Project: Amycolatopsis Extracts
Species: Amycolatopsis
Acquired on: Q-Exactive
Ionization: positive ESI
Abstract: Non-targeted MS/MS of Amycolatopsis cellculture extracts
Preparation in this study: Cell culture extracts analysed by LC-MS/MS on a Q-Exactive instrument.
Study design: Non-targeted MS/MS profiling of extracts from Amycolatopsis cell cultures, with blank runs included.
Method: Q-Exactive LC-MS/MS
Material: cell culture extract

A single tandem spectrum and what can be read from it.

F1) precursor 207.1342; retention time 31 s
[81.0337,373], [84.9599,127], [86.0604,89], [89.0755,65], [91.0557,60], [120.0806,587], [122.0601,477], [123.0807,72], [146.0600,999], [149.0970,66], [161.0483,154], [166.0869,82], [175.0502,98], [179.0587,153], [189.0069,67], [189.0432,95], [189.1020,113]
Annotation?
Low-mass fragments fit 86.0604 C4H8NO+.
